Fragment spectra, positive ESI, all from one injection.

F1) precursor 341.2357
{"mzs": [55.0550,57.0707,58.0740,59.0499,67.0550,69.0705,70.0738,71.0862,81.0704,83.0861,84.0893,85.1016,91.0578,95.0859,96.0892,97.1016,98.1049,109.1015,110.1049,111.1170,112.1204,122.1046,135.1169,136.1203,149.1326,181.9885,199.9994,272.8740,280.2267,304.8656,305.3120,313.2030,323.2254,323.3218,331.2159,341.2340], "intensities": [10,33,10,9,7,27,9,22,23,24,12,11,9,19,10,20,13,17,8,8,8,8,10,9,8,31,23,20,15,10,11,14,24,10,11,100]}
Neutral losses: H2O to 323.2254. Fragments with one fitting formula: 149.1326 C11H17+, 135.1169 C10H15+, 111.1170 C8H15+, 109.1015 C8H13+, 97.1016 C7H13+, 95.0859 C7H11+, 85.1016 C6H13+, 83.0861 C6H11+, 81.0704 C6H9+, 71.0862 C5H11+, 69.0705 C5H9+, 67.0550 C5H7+, 59.0499 C3H7O+, 55.0550 C4H7+. Observed at 2378 s.

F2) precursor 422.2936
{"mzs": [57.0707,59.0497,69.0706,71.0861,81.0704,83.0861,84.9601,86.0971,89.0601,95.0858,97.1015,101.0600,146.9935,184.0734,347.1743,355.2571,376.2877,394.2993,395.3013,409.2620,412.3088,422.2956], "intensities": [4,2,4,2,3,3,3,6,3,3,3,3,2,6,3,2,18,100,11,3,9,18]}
Neutral losses: CO to 394.2993. Candidate ion formulas, none certain: C21H44NO5S+, score 0.67. Top candidate: [M+H]+ of C21H43NO5S. Assuming C21H44NO5S+: main product ions: 394.2993 C20H44NO4S+, 376.2877 C20H42NO3S+, 86.0971 C5H12N+, 69.0706 C5H9+, 57.0707 C4H9+. Observed at 2380 s.

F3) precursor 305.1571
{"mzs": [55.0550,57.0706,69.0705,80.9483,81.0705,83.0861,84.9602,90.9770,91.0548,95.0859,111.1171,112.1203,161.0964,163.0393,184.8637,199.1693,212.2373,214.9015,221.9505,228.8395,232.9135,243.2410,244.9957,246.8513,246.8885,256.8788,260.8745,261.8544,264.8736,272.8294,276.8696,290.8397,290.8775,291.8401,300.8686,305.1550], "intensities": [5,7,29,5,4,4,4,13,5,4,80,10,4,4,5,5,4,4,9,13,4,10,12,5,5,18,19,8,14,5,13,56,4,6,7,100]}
Fragments with one fitting formula: 111.1171 C8H15+, 95.0859 C7H11+, 91.0548 C7H7+, 83.0861 C6H11+, 81.0705 C6H9+, 69.0705 C5H9+, 57.0706 C4H9+, 55.0550 C4H7+. Observed at 2372 s.

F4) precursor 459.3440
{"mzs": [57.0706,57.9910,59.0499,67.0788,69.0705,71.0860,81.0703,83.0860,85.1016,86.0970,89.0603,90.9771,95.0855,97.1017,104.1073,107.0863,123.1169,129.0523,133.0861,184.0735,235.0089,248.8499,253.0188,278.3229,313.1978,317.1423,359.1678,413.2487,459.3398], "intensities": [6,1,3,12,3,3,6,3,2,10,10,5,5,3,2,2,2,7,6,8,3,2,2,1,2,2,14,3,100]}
Fragments with one fitting formula: 133.0861 C6H13O3+, 123.1169 C9H15+, 107.0863 C8H11+, 104.1073 C5H14NO+, 97.1017 C7H13+, 95.0855 C7H11+, 89.0603 C4H9O2+, 86.0970 C5H12N+, 85.1016 C6H13+, 83.0860 C6H11+, 81.0703 C6H9+, 71.0860 C5H11+, 69.0705 C5H9+, 59.0499 C3H7O+, 57.0706 C4H9+. Possible markers: 133.0861 (polyethylene glycol unit), 104.1073 (choline), 89.0603 (polyethylene glycol unit). Observed at 2375 s.

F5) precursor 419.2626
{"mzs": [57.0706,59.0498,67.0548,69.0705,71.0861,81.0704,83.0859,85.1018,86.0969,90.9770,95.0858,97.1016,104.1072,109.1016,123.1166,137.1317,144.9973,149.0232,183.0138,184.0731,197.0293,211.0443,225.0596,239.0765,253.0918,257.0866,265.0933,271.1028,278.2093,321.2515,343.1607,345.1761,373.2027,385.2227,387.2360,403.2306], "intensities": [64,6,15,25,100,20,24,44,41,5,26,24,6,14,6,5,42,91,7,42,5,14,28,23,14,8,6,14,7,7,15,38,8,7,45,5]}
Fragments with one fitting formula: 123.1166 C9H15+, 109.1016 C8H13+, 104.1072 C5H14NO+, 97.1016 C7H13+, 95.0858 C7H11+, 86.0969 C5H12N+, 85.1018 C6H13+, 83.0859 C6H11+, 81.0704 C6H9+, 71.0861 C5H11+, 69.0705 C5H9+, 67.0548 C5H7+, 59.0498 C3H7O+, 57.0706 C4H9+. Observed at 2376 s.

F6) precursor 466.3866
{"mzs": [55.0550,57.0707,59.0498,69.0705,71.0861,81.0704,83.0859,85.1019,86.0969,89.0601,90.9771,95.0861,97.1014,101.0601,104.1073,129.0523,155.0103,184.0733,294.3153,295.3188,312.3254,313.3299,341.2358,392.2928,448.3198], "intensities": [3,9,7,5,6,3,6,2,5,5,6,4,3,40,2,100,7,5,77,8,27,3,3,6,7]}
Fragments with one fitting formula: 101.0601 C5H9O2+, 86.0969 C5H12N+, 83.0859 C6H11+, 71.0861 C5H11+, 59.0498 C3H7O+, 57.0707 C4H9+. Observed at 2376 s.

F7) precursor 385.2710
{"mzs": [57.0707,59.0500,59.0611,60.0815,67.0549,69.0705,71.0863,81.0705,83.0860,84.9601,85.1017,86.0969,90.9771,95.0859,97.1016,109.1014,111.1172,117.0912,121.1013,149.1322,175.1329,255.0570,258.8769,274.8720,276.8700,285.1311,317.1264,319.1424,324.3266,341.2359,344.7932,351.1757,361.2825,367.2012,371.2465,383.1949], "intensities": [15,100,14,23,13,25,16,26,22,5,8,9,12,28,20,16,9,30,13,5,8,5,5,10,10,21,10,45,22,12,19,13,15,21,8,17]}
Fragments with one fitting formula: 121.1013 C9H13+, 117.0912 C6H13O2+, 111.1172 C8H15+, 109.1014 C8H13+, 97.1016 C7H13+, 95.0859 C7H11+, 86.0969 C5H12N+, 85.1017 C6H13+, 83.0860 C6H11+, 81.0705 C6H9+, 71.0863 C5H11+, 69.0705 C5H9+, 67.0549 C5H7+, 60.0815 C3H10N+, 59.0611 C2H7N2+. Observed at 2381 s.

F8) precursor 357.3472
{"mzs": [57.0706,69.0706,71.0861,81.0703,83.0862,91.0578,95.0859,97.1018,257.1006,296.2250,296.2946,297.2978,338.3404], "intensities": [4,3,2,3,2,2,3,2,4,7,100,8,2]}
Tentative composition C21H45N2O2+. Observed at 2378 s.
Possible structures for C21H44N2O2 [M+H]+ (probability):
3-(hexadecanoylamino)-N,N-dimethylpropan-1-amine oxide, CCCCCCCCCCCCCCCC(=O)NCCC[N+](C)(C)[O-] (0.25)
none of these (0.75)
Fragment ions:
m/z 296.2946 C19H38NO+ (loss of C2H7NO)

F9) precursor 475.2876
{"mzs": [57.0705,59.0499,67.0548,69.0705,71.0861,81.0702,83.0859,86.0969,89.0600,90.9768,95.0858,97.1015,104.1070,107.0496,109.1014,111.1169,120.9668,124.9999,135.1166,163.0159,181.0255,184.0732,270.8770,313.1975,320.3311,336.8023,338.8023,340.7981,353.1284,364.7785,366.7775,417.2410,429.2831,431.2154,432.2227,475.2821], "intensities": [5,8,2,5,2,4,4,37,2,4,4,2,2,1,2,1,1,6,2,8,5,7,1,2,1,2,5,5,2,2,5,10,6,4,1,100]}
Neutral losses: CH2O2 to 429.2831. Fragments with one fitting formula: 135.1166 C10H15+, 104.1070 C5H14NO+, 97.1015 C7H13+, 95.0858 C7H11+, 89.0600 C4H9O2+, 86.0969 C5H12N+, 83.0859 C6H11+, 81.0702 C6H9+, 71.0861 C5H11+, 69.0705 C5H9+, 57.0705 C4H9+. Observed at 2377 s.

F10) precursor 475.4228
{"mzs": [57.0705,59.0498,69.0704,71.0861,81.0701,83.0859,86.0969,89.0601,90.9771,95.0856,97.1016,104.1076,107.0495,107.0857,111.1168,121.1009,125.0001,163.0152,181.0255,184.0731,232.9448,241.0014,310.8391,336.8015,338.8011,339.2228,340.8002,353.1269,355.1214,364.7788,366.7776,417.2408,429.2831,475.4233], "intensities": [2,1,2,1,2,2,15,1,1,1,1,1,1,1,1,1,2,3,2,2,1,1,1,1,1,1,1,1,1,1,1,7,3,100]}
C28H56N2NaO2+; most likely C28H56N2O2 as [M+Na]+. No structure assigned. This ion alone may not settle the call. Observed at 2379 s.
Fragment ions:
m/z 475.4233 C28H56N2NaO2+ precursor
m/z 121.1009 C9H13+
m/z 111.1168 C8H15+
m/z 107.0857 C8H11+
m/z 107.0495 C7H7O+
m/z 104.1076 C5H14NO+
m/z 97.1016 C7H13+
m/z 95.0856 C7H11+
m/z 86.0969 C5H12N+
m/z 83.0859 C6H11+
m/z 81.0701 C6H9+
m/z 71.0861 C5H11+
m/z 69.0704 C5H9+
m/z 59.0498 C3H7O+
m/z 57.0705 C4H9+

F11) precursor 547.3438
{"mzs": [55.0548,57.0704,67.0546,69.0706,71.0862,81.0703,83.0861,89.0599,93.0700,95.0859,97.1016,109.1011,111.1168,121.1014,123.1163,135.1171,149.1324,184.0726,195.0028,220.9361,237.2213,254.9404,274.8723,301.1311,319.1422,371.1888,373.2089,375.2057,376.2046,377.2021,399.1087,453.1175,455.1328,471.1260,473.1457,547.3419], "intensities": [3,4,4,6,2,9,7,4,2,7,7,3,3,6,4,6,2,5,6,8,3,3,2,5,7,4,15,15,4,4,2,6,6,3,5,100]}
Fragments with one fitting formula: 149.1324 C11H17+, 135.1171 C10H15+, 121.1014 C9H13+, 111.1168 C8H15+, 109.1011 C8H13+, 97.1016 C7H13+, 95.0859 C7H11+, 93.0700 C7H9+, 89.0599 C4H9O2+, 83.0861 C6H11+, 81.0703 C6H9+, 71.0862 C5H11+, 69.0706 C5H9+, 67.0546 C5H7+, 57.0704 C4H9+, 55.0548 C4H7+. Possible markers: 89.0599 (polyethylene glycol unit). Observed at 2379 s.

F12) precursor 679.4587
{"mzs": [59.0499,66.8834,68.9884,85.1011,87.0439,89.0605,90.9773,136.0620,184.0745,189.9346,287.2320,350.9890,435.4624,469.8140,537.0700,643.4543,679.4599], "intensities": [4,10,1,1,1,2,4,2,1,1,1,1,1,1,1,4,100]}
Tentative composition C33H68NaO12+. This ion alone may not settle the call. Observed at 2369 s.

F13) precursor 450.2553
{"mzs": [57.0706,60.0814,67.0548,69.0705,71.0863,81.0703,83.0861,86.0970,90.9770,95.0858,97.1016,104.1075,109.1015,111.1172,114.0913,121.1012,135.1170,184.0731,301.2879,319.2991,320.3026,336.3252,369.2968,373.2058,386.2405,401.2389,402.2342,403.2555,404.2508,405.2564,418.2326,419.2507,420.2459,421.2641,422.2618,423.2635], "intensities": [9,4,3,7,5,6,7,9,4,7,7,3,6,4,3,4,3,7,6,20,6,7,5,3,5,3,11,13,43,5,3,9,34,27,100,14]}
Neutral losses: CO to 422.2618, CH2O to 420.2459, CH2O2 to 404.2508. Fragments with one fitting formula: 109.1015 C8H13+, 97.1016 C7H13+, 95.0858 C7H11+, 86.0970 C5H12N+, 83.0861 C6H11+, 81.0703 C6H9+, 69.0705 C5H9+, 57.0706 C4H9+. Observed at 2380 s.

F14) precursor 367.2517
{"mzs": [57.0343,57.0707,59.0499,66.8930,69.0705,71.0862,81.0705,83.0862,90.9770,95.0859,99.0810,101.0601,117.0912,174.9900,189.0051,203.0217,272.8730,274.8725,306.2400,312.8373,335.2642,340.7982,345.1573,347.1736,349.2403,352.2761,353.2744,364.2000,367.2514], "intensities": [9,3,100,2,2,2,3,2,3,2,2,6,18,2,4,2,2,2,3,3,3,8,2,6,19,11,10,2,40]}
Fragments with one fitting formula: 117.0912 C6H13O2+, 101.0601 C5H9O2+, 59.0499 C3H7O+, 57.0343 C3H5O+. Observed at 2382 s.

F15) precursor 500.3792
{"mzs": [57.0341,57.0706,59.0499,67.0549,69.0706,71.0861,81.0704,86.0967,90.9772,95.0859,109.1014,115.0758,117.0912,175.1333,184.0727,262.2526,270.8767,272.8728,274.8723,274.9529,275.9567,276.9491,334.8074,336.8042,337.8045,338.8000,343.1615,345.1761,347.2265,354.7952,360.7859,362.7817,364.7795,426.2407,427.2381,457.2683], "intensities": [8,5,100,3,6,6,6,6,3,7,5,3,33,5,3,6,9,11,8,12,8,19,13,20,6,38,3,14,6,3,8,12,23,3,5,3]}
PPG (8), CC(O)COC(C)COC(C)COC(C)COC(C)COC(C)COC(C)COC(C)CO or a close isomer (C24H50O9, [M+NH4]+). Much of the strong signal is not assigned to this ion. Observed at 2372 s.

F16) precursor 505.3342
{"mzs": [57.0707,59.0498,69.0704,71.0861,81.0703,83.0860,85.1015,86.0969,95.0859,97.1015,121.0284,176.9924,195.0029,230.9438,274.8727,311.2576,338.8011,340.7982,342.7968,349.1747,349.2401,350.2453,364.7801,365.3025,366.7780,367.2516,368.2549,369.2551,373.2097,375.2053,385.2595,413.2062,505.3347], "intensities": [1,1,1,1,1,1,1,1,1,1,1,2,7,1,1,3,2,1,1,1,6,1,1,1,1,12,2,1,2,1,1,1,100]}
Fragments with one fitting formula: 97.1015 C7H13+, 86.0969 C5H12N+, 83.0860 C6H11+, 81.0703 C6H9+, 71.0861 C5H11+, 69.0704 C5H9+. Observed at 2383 s.

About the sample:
Organism: Bathymodiolus azoricus
Acquired on: Q Exactive
Preparation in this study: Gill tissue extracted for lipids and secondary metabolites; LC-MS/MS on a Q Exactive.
Sample metadata: material: gill tissue
Study: Bathymodiolus comp
